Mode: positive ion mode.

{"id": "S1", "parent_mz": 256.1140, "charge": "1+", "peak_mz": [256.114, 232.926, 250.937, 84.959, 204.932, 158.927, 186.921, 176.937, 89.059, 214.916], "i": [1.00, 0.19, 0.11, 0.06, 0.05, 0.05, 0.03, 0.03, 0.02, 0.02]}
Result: Ion formula C10H19NNaO5+; adduct and structure open. Another ion of the same compound would help confirm this. RT = 3.0 min

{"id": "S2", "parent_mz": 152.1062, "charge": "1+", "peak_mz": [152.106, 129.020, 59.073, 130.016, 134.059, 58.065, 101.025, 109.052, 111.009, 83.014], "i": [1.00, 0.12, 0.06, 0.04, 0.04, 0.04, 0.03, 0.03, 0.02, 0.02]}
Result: Best ion formula, uncertain: C9H14NO+. RT = 3.2 min

{"id": "S3", "parent_mz": 184.0958, "charge": "1+", "peak_mz": [152.070, 124.075, 184.096, 101.949, 110.059, 119.960, 113.963, 84.959], "i": [1.00, 0.58, 0.12, 0.11, 0.08, 0.03, 0.03, 0.02], "label": ["C8H10NO2+ loss of CH4O", "C7H10NO+ loss of C2H4O2", "C9H14NO3+ (precursor)", "", "C6H8NO+ loss of C3H6O2", "", "", ""]}
Result: C9H14NO3+; most likely C9H13NO3 as [M+H]+. No structure assigned. RT = 3.5 min

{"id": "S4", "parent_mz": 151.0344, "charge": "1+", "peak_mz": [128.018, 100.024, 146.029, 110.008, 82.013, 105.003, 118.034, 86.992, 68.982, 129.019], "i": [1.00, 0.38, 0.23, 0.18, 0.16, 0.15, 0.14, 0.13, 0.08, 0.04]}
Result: Probably not a sample metabolite as such: magnesium adduct ion, MgC5H7N2O2+. RT = 3.2 min

{"id": "S5", "parent_mz": 225.1584, "peak_mz": [99.043, 183.137, 167.106, 123.080, 107.085, 225.158, 149.095, 109.064, 123.116, 121.100], "i": [1.00, 0.45, 0.39, 0.39, 0.36, 0.28, 0.22, 0.22, 0.16, 0.15], "label": ["C5H7O2+ loss of C7H14N2", "C11H19O2+ loss of CH2N2", "C10H15O2+ loss of C2H6N2", "C8H11O+ loss of C4H10N2O", "C8H11+ loss of C4H10N2O2", "C12H21N2O2+ (precursor)", "C10H13O+ loss of C2H8N2O", "C7H9O+ loss of C5H12N2O", "C9H15+ loss of C3H6N2O2", "C9H13+ loss of C3H8N2O2"]}
Result: C12H21N2O2+; most likely C12H20N2O2 as [M+H]+. No structure assigned. RT = 3.5 min

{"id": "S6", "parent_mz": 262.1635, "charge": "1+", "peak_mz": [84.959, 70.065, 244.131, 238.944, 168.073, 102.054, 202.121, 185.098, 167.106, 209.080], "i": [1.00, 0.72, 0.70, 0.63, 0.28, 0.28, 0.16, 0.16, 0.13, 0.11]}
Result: Best ion formula, uncertain: C12H24NO5+. Another ion of the same compound would help confirm this. RT = 3.2 min

{"id": "S7", "parent_mz": 268.2104, "charge": "1+", "peak_mz": [223.153, 147.101, 59.049, 103.075, 89.059, 131.070, 87.044, 133.086, 175.095, 250.142], "i": [1.00, 0.85, 0.83, 0.72, 0.56, 0.38, 0.37, 0.19, 0.16, 0.15], "label": ["C10H23O5+ loss of C2H7N", "C7H15O3+ loss of C5H15NO2", "C3H7O+", "C5H11O2+ loss of C7H19NO3", "C4H9O2+ loss of C8H21NO3", "C6H11O3+ loss of C6H19NO2", "C4H7O2+ loss of C8H23NO3", "C6H13O3+ loss of C6H17NO2", "", ""]}
Result: C12H30NO5+; most likely C12H26O5 as [M+NH4]+. No structure assigned. RT = 3.4 min

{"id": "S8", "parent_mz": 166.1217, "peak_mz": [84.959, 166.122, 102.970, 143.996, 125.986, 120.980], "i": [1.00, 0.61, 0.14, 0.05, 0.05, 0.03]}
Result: Best ion formula, uncertain: C10H16NO+. The call may need more than this one scan. Much of the strong signal is not assigned to this ion. RT = 3.4 min

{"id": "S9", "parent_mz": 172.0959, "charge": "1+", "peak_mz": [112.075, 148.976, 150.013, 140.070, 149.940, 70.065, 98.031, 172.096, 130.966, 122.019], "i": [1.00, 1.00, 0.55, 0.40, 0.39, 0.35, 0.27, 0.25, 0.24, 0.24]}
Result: C8H14NO3+; most likely C8H13NO3 as [M+H]+. No structure assigned. Much of the strong signal is not assigned to this ion. RT = 3.1 min

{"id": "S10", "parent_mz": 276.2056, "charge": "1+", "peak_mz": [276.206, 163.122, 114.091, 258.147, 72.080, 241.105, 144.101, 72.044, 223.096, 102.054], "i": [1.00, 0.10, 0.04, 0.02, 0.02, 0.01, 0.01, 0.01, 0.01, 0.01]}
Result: Low-mass fragments fit 163.122 C10H15N2+, 114.091 C6H12NO+, 72.080 C4H10N+, 72.044 C3H6NO+. Candidate ion formulas, none certain: C16H26N3O+, score 0.49. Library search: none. RT = 3.5 min

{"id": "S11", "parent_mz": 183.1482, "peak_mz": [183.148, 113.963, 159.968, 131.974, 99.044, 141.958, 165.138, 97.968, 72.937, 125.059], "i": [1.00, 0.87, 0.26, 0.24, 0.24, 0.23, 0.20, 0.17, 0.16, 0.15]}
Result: Best ion formula, uncertain: C10H19N2O+. Much of the strong signal is not assigned to this ion. RT = 3.1 min

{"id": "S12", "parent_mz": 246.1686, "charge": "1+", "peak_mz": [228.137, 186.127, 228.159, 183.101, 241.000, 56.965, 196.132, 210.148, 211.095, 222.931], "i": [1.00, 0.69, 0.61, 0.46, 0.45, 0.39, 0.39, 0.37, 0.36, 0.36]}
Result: Precursor loses H2O to 228.159, 2 H2O to 210.148. No formula scored well. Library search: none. RT = 3.1 min

{"id": "S13", "parent_mz": 217.1898, "charge": "1+", "peak_mz": [127.111, 109.101, 172.132, 155.106, 173.116, 97.101, 128.114, 110.104], "i": [1.00, 0.87, 0.68, 0.32, 0.15, 0.03, 0.02, 0.02], "label": ["C8H15O+ loss of C3H10N2O", "C8H13+ loss of C3H12N2O2", "C9H18NO2+ loss of C2H7N", "", "", "", "", ""]}
Result: Best ion formula, uncertain: C11H25N2O2+. RT = 3.6 min

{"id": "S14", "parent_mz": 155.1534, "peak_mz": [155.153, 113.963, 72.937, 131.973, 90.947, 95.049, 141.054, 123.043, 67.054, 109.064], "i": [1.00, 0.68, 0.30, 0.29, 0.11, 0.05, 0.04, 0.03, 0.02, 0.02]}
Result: Best ion formula, uncertain: C9H19N2+. The call may need more than this one scan. Much of the strong signal is not assigned to this ion. RT = 3.2 min

{"id": "S15", "parent_mz": 206.1528, "peak_mz": [206.153, 147.080, 188.106, 146.096, 148.111, 119.085, 160.111, 123.080, 121.088, 116.052], "i": [1.00, 0.09, 0.08, 0.02, 0.02, 0.02, 0.02, 0.01, 0.01, 0.01], "label": ["C13H20NO+ (precursor)", "C10H11O+ loss of C3H9N", "", "C10H12N+ loss of C3H8O", "C10H14N+ loss of C3H6O", "C9H11+ loss of C4H9NO", "C11H14N+ loss of C2H6O", "C8H11O+ loss of C5H9N", "C8H11N+•", ""]}
Result: C13H20NO+; most likely C13H19NO as [M+H]+. No structure assigned. RT = 3.1 min.
Possible structures for C13H19NO [M+H]+ (probability): CCCNC1CCc2c(O)cccc2C1 14%; CCC(NC(C)C)C(=O)c1ccccc1 (in silico) 3%; not listed 83%

{"id": "S16", "parent_mz": 171.1007, "peak_mz": [97.064, 113.078, 112.075, 139.075, 111.080, 88.952, 171.100, 148.976, 55.018, 85.084], "i": [1.00, 0.48, 0.27, 0.12, 0.09, 0.08, 0.07, 0.03, 0.03, 0.03], "label": ["C6H9O+ loss of C3H6O2", "", "", "C8H11O2+ loss of CH4O", "C7H11O+ loss of C2H4O2", "", "C9H15O3+ (precursor)", "", "", ""]}
Result: C9H15O3+; most likely C9H14O3 as [M+H]+. No structure assigned. RT = 3.5 min

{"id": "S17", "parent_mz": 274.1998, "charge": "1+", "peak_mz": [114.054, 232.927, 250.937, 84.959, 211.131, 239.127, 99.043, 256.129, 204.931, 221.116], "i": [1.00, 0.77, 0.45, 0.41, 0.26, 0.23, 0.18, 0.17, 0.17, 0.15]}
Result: Best ion formula, uncertain: C14H28NO4+. RT = 3.5 min

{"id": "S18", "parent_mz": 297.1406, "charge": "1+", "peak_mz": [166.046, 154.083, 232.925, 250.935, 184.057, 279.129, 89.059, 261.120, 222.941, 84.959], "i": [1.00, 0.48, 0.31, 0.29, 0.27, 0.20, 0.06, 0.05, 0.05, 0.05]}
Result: Precursor loses H2O to 279.129. Low-mass fragments fit 89.059 C4H9O2+. No formula scored well. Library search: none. RT = 3.2 min

{"id": "S19", "parent_mz": 217.1535, "peak_mz": [144.065, 115.122, 116.070, 183.100, 84.044, 158.080, 98.059, 88.039, 176.091, 185.127], "i": [1.00, 0.36, 0.34, 0.29, 0.22, 0.20, 0.19, 0.13, 0.11, 0.07], "label": ["C6H10NO3+ loss of C4H11N", "C6H15N2+ loss of C4H6O3", "C5H10NO2+ loss of C5H11NO", "", "C4H6NO+ loss of C6H15NO2", "C7H12NO3+ loss of C3H9N", "C5H8NO+ loss of C5H13NO2", "C3H6NO2+ loss of C7H15NO", "", "C9H17N2O2+ loss of CH4O"]}
Result: Best ion formula, uncertain: C10H21N2O3+. RT = 2.9 min

{"id": "S20", "parent_mz": 219.1691, "charge": "1+", "peak_mz": [142.086, 174.111, 157.085, 125.059, 129.090, 175.096, 143.070, 111.080, 202.085, 201.138], "i": [1.00, 0.34, 0.28, 0.24, 0.21, 0.15, 0.15, 0.10, 0.08, 0.07], "label": ["C7H12NO2+ loss of C3H11NO", "C8H16NO3+ loss of C2H7N", "", "", "C7H13O2+ loss of C3H10N2O", "", "", "C7H11O+ loss of C3H12N2O2", "", ""]}
Result: Best ion formula, uncertain: C10H23N2O3+. RT = 3.4 min

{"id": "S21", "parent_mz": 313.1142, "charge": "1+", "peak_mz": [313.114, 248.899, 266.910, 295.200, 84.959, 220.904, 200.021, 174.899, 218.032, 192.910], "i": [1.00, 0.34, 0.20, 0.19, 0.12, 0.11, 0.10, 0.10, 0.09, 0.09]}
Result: Ion formula C12H22KN2O5+; adduct and structure open. Another ion of the same compound would help confirm this. RT = 3.4 min

{"id": "S22", "parent_mz": 234.1322, "peak_mz": [104.070, 216.121, 202.106, 234.131, 175.086, 210.949, 184.096, 88.039, 130.049, 72.044], "i": [1.00, 0.12, 0.12, 0.11, 0.09, 0.08, 0.08, 0.07, 0.07, 0.06], "label": ["C4H10NO2+ loss of C6H10O3", "C10H18NO4+ loss of H2O", "C9H16NO4+ loss of CH4O", "C10H20NO5+ (precursor)", "", "", "C9H14NO3+ loss of CH6O2", "C3H6NO2+ loss of C7H14O3", "C5H8NO3+ loss of C5H12O2", "C3H6NO+ loss of C7H14O4"]}
Result: Tentatively Methyl pantothenate, COC(=O)CCNC(=O)C(O)C(C)(C)CO (C10H19NO5, [M+H]+). Class: Carboxylic acids and derivatives. RT = 3.0 min.
Possible structures for C10H19NO5 [M+H]+ (probability): Methyl pantothenate, COC(=O)CCNC(=O)C(O)C(C)(C)CO 63%; not listed 37%

{"id": "S23", "parent_mz": 293.1480, "charge": "1+", "peak_mz": [275.137, 293.148, 229.133, 275.104, 261.122, 247.144, 70.065, 216.124], "i": [1.00, 0.73, 0.05, 0.04, 0.03, 0.02, 0.02, 0.02], "label": ["C15H19N2O3+ loss of H2O", "C15H21N2O4+ (precursor)", "C14H17N2O+ loss of CH2O2 + H2O", "", "", "", "", ""]}
Result: Tentatively Epiderstatin, CC1CC(C)C(O)=NC1=CC(=O)CC1CC(=O)N=C(O)C1 (C15H20N2O4, [M+H]+). RT = 3.2 min.
Possible structures for C15H20N2O4 [M+H]+ (probability): Epiderstatin, CC1CC(C)C(O)=NC1=CC(=O)CC1CC(=O)N=C(O)C1 54%; CC1(C)CC(=N)C(=C(O)CC2CC(=O)NC(=O)C2)C(=O)C1 3%; not listed 43%

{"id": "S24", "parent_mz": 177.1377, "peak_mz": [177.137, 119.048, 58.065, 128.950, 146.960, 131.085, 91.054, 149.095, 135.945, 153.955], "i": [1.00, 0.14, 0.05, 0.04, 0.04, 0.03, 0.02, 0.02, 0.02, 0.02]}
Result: Best ion formula, uncertain: C11H17N2+. The call may need more than this one scan. RT = 3.1 min

{"id": "S25", "parent_mz": 188.1271, "peak_mz": [74.023, 115.111, 99.080, 142.122, 97.101, 71.085, 157.141, 55.054, 188.127, 153.090], "i": [1.00, 0.46, 0.36, 0.33, 0.14, 0.13, 0.09, 0.06, 0.06, 0.03], "label": ["C2H4NO2+ loss of C7H14O", "C7H15O+ loss of C2H3NO2", "C6H11O+ loss of C3H7NO2", "C8H16NO+ loss of CH2O2", "C7H13+ loss of C2H5NO3", "C5H11+ loss of C4H7NO3", "", "C4H7+ loss of C5H11NO3", "C9H18NO3+ (precursor)", ""]}
Result: Tentatively 2-amino-4-oxononanoic acid, CCCCCC(=O)CC(N)C(=O)O (C9H17NO3, [M+H]+). RT = 3.3 min.
Possible structures for C9H17NO3 [M+H]+ (probability): 2-amino-4-oxononanoic acid, CCCCCC(=O)CC(N)C(=O)O 70%; not listed 30%

{"id": "S26", "parent_mz": 214.1425, "peak_mz": [100.039, 116.126, 115.122, 168.101, 154.085, 100.075, 69.070, 84.959, 86.096, 176.937], "i": [1.00, 0.81, 0.80, 0.52, 0.42, 0.38, 0.34, 0.31, 0.25, 0.25], "label": ["C4H6NO2+ loss of C7H14O", "", "", "C9H14NO2+ loss of C2H6O", "C8H12NO2+ loss of C3H8O", "C5H10NO+ loss of C6H10O2", "C5H9+ loss of C6H11NO3", "", "C5H12N+ loss of C6H8O3", ""]}
Result: C11H20NO3+; most likely C11H19NO3 as [M+H]+. No structure assigned. RT = 3.2 min

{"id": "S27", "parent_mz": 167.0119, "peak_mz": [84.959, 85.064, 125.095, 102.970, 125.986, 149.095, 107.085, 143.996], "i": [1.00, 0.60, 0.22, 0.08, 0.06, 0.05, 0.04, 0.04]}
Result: Probably not a sample metabolite as such: calcium adduct ion, CaC5H7N2O2+. RT = 3.1 min

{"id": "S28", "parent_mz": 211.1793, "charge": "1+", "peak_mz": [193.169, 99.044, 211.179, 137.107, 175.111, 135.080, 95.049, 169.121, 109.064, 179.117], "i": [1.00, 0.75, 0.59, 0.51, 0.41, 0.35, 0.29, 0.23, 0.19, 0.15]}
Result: Best ion formula, uncertain: C12H23N2O+. The call may need more than this one scan. RT = 3.4 min

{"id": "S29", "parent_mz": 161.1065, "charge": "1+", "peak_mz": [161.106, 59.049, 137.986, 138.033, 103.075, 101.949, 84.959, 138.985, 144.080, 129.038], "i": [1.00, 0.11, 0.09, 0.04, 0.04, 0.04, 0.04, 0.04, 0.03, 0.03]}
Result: Best ion formula, uncertain: C10H13N2+. The call may need more than this one scan. RT = 2.9 min

{"id": "S30", "parent_mz": 194.1166, "charge": "1+", "peak_mz": [194.116, 162.127, 135.043, 58.065, 176.106, 170.972, 176.142, 134.096, 141.969, 176.069], "i": [1.00, 0.30, 0.28, 0.08, 0.04, 0.04, 0.03, 0.03, 0.03, 0.02], "label": ["C11H16NO2+ (precursor)", "", "C8H7O2+ loss of C3H9N", "C3H8N+ loss of C8H8O2", "C11H14NO+ loss of H2O", "", "", "C9H12N+ loss of C2H4O2", "", ""]}
Result: Ion formula C11H16NO2+; adduct and structure open. RT = 3.2 min

{"id": "S31", "parent_mz": 260.1844, "charge": "1+", "peak_mz": [143.106, 125.095, 86.060, 146.044, 242.174, 237.907, 214.106, 236.949, 196.095, 208.953], "i": [1.00, 0.25, 0.20, 0.19, 0.19, 0.19, 0.16, 0.15, 0.11, 0.10], "label": ["C8H15O2+ loss of C5H11NO2", "C8H13O+ loss of C5H13NO3", "C4H8NO+ loss of C9H18O3", "C5H8NO4+ loss of C8H18", "C13H24NO3+ loss of H2O", "", "", "", "", ""]}
Result: Best ion formula, uncertain: C13H26NO4+. RT = 3.1 min

{"id": "S32", "parent_mz": 327.1396, "peak_mz": [327.140, 89.059, 133.085, 177.111, 87.044], "i": [1.00, 0.36, 0.19, 0.03, 0.01], "label": ["C14H24NaO7+ (precursor)", "C4H9O2+", "C6H13O3+ loss of C8H11NaO4", "C8H17O4+ loss of C6H7NaO3", ""]}
Result: C14H24NaO7+; most likely C14H24O7 as [M+Na]+. No structure assigned. Another ion of the same compound would help confirm this. RT = 3.1 min

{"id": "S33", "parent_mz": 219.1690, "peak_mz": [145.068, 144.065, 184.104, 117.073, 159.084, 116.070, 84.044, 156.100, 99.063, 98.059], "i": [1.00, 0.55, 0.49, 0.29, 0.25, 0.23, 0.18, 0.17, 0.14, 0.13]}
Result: Best ion formula, uncertain: C10H23N2O3+. Another ion of the same compound would help confirm this. Much of the strong signal is not assigned to this ion. RT = 3.0 min

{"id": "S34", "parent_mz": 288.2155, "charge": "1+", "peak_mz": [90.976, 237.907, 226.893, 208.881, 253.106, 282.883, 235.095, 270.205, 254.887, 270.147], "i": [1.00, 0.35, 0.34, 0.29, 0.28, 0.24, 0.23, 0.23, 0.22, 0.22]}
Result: Best ion formula, uncertain: C15H30NO4+. RT = 3.5 min

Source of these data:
Listed for the study as a whole: environmental samples, Synechococcus
Mass spectrometer: Q Exactive Plus
Preparation in this study: Solid-phase extraction (PPL) of marine DOM; reversed-phase LC-MS/MS, positive mode, Q Exactive Plus.
Study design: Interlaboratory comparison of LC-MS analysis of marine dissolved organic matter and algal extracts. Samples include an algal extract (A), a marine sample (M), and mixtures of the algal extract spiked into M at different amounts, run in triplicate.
Material: algal extract
Method: positive mode MS2, Q Exactive Plus
Data set: DOM Inter-Laboratory-LCMS-2021-Lab030
